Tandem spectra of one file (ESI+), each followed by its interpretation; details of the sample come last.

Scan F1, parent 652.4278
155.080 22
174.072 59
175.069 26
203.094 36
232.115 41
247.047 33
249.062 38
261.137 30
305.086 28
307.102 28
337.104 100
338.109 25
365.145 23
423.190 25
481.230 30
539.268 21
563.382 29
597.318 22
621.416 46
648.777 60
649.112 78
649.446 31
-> No confident match or formula. Eluted at 11.0 min.

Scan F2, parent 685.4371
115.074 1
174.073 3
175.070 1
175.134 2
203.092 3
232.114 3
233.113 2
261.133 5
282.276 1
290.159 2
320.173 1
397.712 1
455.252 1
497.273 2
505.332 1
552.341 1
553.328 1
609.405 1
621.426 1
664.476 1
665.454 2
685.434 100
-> Best ion formula, uncertain: C42H63NaO4P+. This ion alone may not settle the call. Eluted at 11.4 min.

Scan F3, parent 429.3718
109.100 2
135.081 2
136.087 3
137.096 4 C9H13O+
149.096 6 C10H13O+
163.111 7 C11H15O+
164.083 24 C10H12O2+•
165.091 100 C10H13O2+
166.095 12
175.109 2
177.091 12 C11H13O2+
191.107 9 C12H15O2+
205.122 16 C13H17O2+
219.138 5 C14H19O2+
233.155 2
247.168 3
429.371 6 C29H49O2+ (precursor)
-> Likely formula C29H48O2 ([M+H]+, ion C29H49O2+). Class: Prenol lipids. Eluted at 10.6 min.
Possible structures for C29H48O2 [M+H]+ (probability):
C=C(C)CCCC(C)CCCC(C)CCCC1(C)CCc2c(C)c(O)c(C)c(C)c2O1 0.30
C=C(C)C(CCC(C)CCCC(C)C)CCC1(C)CCc2c(C)c(O)c(C)c(C)c2O1 0.03
something else 0.67

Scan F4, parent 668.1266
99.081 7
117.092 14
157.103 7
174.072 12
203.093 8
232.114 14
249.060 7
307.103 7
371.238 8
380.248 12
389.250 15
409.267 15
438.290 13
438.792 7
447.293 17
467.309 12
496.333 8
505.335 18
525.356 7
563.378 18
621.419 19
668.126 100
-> Small ions: 117.092 C6H13O2+, 99.081 C6H11O+. Eluted at 11.3 min.

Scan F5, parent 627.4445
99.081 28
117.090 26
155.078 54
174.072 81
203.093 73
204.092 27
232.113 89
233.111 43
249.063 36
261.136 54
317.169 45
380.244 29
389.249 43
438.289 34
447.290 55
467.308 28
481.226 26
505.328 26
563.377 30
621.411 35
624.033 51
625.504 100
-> Small ions: 99.081 C6H11O+. Eluted at 10.7 min.

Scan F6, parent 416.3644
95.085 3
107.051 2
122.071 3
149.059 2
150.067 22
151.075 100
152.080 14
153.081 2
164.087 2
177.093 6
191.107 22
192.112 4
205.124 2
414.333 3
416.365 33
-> Tentative formulas, best first: C26H46N3O+ (49% of fragment height). Eluted at 10.4 min.

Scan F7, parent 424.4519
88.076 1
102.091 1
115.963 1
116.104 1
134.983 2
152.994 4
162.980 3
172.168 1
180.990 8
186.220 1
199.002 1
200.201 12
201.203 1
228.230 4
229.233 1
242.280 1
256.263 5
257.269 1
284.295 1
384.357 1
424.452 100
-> The ion is C28H58NO+. This scan alone may not settle the call. Eluted at 10.9 min.

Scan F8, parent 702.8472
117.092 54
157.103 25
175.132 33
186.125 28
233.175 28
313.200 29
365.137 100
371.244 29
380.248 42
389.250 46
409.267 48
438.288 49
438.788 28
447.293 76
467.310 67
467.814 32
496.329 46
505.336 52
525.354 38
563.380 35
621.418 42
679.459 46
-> Small ions: 117.092 C6H13O2+. Eluted at 11.8 min.

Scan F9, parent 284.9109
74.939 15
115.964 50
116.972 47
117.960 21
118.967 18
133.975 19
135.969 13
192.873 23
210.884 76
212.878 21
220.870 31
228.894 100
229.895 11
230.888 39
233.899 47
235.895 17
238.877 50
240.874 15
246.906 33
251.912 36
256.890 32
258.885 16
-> Likely inorganic or metal-containing ion. Eluted at 11.2 min.

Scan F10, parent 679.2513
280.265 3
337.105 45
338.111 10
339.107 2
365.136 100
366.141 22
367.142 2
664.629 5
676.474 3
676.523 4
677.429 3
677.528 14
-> Tentative formulas, best first: C35H39N2O12+ (64% of fragment height). Eluted at 10.4 min.

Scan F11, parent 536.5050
226.894 2
236.238 7 C16H30N+
250.254 8 C17H32N+
251.253 3
252.269 2
262.253 100 C18H32N+
263.256 18
264.269 19 C18H34N+
265.267 2
280.264 14 C18H34NO+
281.265 3
282.280 8 C18H36NO+
336.800 3
354.812 3
381.802 6
408.785 3
424.801 2
426.794 4
518.496 4 C34H64NO2+
519.492 3
533.413 4
534.418 2
-> A weak lead: Cer 34:2;O2, C34H65NO3, [M+H]+. Eluted at 10.4 min.

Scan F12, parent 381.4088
69.071 63
74.061 33
83.086 100 C6H11+
97.101 100 C7H13+
102.093 41
109.100 32
111.116 59 C8H15+
133.102 41
161.131 29
-> Best ion formula, uncertain: C26H53O+. This scan alone may not settle the call. Eluted at 10.8 min.

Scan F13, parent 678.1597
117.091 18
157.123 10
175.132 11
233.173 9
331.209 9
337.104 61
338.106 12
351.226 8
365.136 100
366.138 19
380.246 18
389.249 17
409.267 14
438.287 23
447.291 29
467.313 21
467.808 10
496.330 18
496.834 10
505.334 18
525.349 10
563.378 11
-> Small ions: 157.123 C9H17O2+. Eluted at 11.7 min.

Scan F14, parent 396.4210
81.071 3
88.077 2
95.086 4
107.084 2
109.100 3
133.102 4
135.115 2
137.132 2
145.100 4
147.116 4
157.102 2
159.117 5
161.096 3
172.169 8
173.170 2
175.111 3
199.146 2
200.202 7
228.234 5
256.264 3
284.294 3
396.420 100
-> Best ion formula, uncertain: C26H54NO+. This scan alone may not settle the call. Eluted at 10.3 min.

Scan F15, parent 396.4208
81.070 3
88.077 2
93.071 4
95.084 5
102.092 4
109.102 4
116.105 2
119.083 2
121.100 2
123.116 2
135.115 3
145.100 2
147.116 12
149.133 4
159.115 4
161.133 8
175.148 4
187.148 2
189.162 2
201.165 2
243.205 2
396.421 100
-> Likely formula C26H53NO ([M+H]+, ion C26H54NO+). Eluted at 11.0 min.

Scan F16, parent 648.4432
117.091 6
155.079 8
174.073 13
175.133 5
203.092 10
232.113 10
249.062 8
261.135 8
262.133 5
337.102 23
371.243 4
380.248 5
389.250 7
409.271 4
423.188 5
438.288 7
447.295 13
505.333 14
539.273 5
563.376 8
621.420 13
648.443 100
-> No annotation. Eluted at 11.1 min.

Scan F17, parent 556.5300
83.085 4 C6H11+
111.115 5
121.102 4
123.119 4
135.115 3
141.125 3
161.132 5 C12H17+
252.269 24 C17H34N+
253.268 5
264.269 100 C18H34N+
265.271 16
282.279 34 C18H36NO+
299.258 3
300.290 8 C18H38NO2+
318.299 11
518.494 8
520.508 6 C34H66NO2+
536.503 5
538.474 5
538.522 24 C34H68NO3+
539.524 7
556.526 5 C34H70NO4+ (precursor)
-> A weak lead: Cer 34:0;O3, C34H69NO4, [M+H]+. Eluted at 10.5 min.

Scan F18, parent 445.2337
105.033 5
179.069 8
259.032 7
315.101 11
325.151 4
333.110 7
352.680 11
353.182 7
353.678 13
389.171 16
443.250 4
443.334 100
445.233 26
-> Best ion formula, uncertain: C20H39NaO7P+. This ion alone may not settle the call. Some main peaks are unassigned, so the spectrum may be mixed. Eluted at 11.4 min.

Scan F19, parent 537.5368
281.297 18 C18H37N2+
282.279 100 C18H36NO+
283.283 22
284.290 3
299.306 23 C18H39N2O+
300.310 5
336.800 3
363.793 2
381.800 3
426.797 3
537.536 3 C34H69N2O2+ (precursor)
-> Tentatively N-[2-(hexadecanoylamino)ethyl]hexadecanamide, CCCCCCCCCCCCCCCC(=O)NCCNC(=O)CCCCCCCCCCCCCCC or a related isomer (C34H68N2O2, [M+H]+). Class: Fatty Acyls. This scan alone may not settle the call. Eluted at 11.3 min.
Possible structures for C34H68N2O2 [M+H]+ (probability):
N-[2-(hexadecanoylamino)ethyl]hexadecanamide, CCCCCCCCCCCCCCCC(=O)NCCNC(=O)CCCCCCCCCCCCCCC 0.53
something else 0.47

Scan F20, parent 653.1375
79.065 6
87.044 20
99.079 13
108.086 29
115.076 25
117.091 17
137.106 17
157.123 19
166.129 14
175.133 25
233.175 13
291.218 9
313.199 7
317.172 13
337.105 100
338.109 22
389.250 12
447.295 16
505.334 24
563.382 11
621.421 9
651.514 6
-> Small ions: 115.076 C6H11O2+, 87.044 C4H7O2+. Eluted at 11.2 min.

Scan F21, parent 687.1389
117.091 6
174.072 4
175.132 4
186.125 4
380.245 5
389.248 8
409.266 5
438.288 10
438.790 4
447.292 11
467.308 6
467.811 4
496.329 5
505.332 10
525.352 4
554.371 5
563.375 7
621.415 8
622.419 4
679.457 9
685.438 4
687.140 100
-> Small ions: 117.091 C6H13O2+. Eluted at 11.5 min.

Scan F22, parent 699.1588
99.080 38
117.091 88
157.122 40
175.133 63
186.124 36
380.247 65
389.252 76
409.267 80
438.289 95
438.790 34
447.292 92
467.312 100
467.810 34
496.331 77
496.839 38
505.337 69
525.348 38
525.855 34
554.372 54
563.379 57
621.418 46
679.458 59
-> Unassigned. Eluted at 11.9 min.

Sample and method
Organism: Homo sapiens
Mass spectrometer: maXis
Preparation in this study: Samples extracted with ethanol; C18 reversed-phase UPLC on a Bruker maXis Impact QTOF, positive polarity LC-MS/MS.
Material: feces
Method: C18 RP-UPLC maXis Impact positive mode
Clinical group: healthy late preterm infant
Keywords: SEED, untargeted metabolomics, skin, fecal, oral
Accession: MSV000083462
